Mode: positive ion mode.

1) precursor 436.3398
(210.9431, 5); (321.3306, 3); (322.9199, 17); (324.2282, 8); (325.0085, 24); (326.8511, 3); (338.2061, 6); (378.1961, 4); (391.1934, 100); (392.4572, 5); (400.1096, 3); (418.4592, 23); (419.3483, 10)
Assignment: Best ion formula, uncertain: C26H46NO4+. Some main peaks are unassigned, so the spectrum may be mixed. Retention time: 66.9 min.

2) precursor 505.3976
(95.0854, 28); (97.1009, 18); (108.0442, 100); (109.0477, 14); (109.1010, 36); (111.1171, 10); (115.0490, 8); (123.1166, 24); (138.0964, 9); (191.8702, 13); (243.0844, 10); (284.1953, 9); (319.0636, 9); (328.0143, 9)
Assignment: Low-mass fragments fit 123.1166 C9H15+, 111.1171 C8H15+, 109.1010 C8H13+, 108.0442 C6H6NO+, 97.1009 C7H13+, 95.0854 C7H11+. Candidate ion formulas, none certain: C30H53N2O4+ (57% of fragment height). Retention time: 68.1 min.

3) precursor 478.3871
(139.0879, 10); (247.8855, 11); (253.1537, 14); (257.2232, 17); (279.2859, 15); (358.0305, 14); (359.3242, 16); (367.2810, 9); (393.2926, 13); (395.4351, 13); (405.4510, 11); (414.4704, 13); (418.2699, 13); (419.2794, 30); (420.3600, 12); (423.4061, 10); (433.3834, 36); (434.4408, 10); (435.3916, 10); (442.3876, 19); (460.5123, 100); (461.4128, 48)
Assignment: Best ion formula, uncertain: C29H52NO4+. Retention time: 68.2 min.

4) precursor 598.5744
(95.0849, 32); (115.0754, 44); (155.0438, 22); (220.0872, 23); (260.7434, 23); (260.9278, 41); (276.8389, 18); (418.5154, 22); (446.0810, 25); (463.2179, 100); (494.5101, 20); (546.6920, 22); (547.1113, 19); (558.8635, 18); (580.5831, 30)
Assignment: Best ion formula, uncertain: C37H76NO4+. Retention time: 68.3 min.

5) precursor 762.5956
(183.9996, 100) (C3H7NO6P+); (184.9484, 8) (C2H2O8P+); (577.5441, 8); (744.6909, 5); (745.6484, 4)
Assignment: Best ion formula, uncertain: C42H85NO8P+. Likely class: Glycerophospholipids. Retention time: 70.5 min.

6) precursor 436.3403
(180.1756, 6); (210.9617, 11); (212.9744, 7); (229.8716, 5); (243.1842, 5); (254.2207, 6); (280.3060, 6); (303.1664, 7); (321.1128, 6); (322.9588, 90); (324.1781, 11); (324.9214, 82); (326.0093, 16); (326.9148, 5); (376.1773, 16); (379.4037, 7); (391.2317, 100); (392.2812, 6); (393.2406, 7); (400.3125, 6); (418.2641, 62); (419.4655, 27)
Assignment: Best ion formula, uncertain: C26H46NO4+. A better scan would help confirm this. Some main peaks are unassigned, so the spectrum may be mixed. Retention time: 71.3 min.

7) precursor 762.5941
(183.9759, 100); (185.0152, 7); (507.1295, 3); (577.6791, 6); (621.5313, 5); (663.5127, 4) (C40H72O5P+ (loss of C2H13NO3)); (743.9771, 4); (744.7756, 10); (745.8485, 35)
Assignment: Best ion formula, uncertain: C42H85NO8P+. A better scan would help confirm this. Retention time: 76.5 min.

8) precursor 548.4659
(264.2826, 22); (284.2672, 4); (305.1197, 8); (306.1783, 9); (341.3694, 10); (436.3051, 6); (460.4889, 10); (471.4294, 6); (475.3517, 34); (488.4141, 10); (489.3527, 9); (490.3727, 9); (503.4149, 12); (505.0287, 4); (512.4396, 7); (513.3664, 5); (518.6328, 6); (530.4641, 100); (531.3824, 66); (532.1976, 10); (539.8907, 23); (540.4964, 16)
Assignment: Best ion formula, uncertain: C34H62NO4+. Some main peaks are unassigned, so the spectrum may be mixed. Retention time: 76.5 min.

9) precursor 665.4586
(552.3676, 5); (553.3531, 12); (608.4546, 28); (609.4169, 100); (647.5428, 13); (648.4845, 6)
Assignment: Best ion formula, uncertain: C42H64O4P+. What was isolated is the M+2 isotope of that ion. Retention time: 77.2 min.

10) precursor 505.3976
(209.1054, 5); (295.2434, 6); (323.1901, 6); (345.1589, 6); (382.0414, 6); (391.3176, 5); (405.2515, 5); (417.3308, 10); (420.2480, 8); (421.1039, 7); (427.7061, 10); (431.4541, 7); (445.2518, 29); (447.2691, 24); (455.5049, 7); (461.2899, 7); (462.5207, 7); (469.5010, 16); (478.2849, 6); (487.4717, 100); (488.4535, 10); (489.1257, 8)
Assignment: Best ion formula, uncertain: C30H53N2O4+. A better scan would help confirm this. Some main peaks are unassigned, so the spectrum may be mixed. Retention time: 80.0 min.

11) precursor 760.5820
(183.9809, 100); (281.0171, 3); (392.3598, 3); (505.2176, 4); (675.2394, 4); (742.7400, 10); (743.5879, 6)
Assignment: Best ion formula, uncertain: C42H83NO8P+. This ion alone may not settle the call. Retention time: 80.6 min.

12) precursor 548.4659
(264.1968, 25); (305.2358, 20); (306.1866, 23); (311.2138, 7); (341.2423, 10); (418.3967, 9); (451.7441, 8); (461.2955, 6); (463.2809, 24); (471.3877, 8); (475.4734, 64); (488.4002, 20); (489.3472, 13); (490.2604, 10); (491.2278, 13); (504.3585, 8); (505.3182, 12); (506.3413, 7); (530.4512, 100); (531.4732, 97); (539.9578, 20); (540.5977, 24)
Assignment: Best ion formula, uncertain: C34H62NO4+. Retention time: 81.1 min.

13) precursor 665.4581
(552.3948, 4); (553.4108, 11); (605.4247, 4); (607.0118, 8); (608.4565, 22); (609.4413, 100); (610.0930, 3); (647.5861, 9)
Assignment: [M+H]+ of C42H63O4P; best candidate, uncertain: Tris(2,4-di-tert-butylphenyl)phosphate, CC(C)(C)c1ccc(OP(=O)(Oc2ccc(C(C)(C)C)cc2C(C)(C)C)Oc2ccc(C(C)(C)C)cc2C(C)(C)C)c(C(C)(C)C)c1. What was isolated is the M+2 isotope of that ion. Retention time: 84.4 min.

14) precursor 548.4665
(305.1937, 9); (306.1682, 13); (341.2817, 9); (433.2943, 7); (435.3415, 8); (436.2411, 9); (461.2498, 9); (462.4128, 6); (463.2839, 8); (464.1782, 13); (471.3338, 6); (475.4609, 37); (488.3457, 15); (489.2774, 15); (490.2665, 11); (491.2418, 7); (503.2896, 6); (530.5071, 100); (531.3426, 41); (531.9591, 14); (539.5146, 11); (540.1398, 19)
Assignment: Best ion formula, uncertain: C34H62NO4+. A better scan would help confirm this. Some main peaks are unassigned, so the spectrum may be mixed. Retention time: 84.5 min.

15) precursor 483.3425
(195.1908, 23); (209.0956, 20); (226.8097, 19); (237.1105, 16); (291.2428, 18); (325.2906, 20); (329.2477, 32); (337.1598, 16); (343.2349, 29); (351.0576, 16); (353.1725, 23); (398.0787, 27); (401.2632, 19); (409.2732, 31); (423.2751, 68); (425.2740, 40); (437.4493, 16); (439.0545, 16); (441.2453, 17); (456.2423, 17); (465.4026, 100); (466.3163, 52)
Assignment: Best ion formula, uncertain: C29H48NaO4+. This ion alone may not settle the call. Retention time: 86.9 min.

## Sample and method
Sample origin: Mus musculus
Instrument: LTQ Orbitrap Velos
This injection: material: brain cortex; time: 4 days; method: LC-MS/MS lipidomics, positive mode, C18 150 mm; extract: MPLEx chloroform/methanol, lipid phase; strain: C57BL/6J; treatment: wild-type West Nile virus
Dataset: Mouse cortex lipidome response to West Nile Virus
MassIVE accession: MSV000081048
